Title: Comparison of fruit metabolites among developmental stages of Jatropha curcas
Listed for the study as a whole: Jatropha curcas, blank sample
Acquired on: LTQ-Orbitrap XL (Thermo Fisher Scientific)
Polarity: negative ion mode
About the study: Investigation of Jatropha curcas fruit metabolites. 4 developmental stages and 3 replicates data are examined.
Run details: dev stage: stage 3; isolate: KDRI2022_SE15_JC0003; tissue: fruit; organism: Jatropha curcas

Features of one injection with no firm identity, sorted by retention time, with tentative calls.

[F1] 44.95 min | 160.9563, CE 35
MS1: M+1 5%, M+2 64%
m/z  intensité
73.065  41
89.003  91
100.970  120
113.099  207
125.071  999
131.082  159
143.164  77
Ion formula C6H3Cl2O-; adduct and structure open. A better scan would help confirm this. Much of the strong signal is not assigned to this ion.

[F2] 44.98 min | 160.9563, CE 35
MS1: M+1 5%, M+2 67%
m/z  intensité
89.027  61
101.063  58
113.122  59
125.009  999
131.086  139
Ion formula C6H3Cl2O-; adduct and structure open. A better scan would help confirm this. Much of the strong signal is not assigned to this ion.

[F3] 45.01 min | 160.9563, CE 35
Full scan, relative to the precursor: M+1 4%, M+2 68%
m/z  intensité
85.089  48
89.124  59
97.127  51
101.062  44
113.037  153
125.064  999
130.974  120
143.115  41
Ion formula C6H3Cl2O-; adduct and structure open. A better scan would help confirm this. Much of the strong signal is not assigned to this ion.

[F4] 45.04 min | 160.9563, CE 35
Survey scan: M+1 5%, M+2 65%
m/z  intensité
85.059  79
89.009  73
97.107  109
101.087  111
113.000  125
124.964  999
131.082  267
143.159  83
Ion formula probably C6H3Cl2O-. A better scan would help confirm this. Much of the strong signal is not assigned to this ion.

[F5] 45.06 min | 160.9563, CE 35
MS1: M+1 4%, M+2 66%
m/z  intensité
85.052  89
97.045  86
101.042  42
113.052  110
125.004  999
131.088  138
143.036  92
Ion formula probably C6H3Cl2O-. A better scan would help confirm this. Much of the strong signal is not assigned to this ion.

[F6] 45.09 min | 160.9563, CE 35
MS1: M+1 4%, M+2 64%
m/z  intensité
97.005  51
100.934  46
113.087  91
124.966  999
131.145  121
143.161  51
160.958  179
Ion formula probably C6H3Cl2O-. A better scan would help confirm this. Much of the strong signal is not assigned to this ion.

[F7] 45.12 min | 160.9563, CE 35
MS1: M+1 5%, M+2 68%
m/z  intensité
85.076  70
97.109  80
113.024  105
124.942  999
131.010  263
Ion formula C6H3Cl2O-; adduct and structure open. A better scan would help confirm this. Much of the strong signal is not assigned to this ion.

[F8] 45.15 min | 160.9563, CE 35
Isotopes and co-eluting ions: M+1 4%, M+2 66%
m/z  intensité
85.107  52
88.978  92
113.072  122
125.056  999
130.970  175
Ion formula probably C6H3Cl2O-. A better scan would help confirm this. Much of the strong signal is not assigned to this ion.
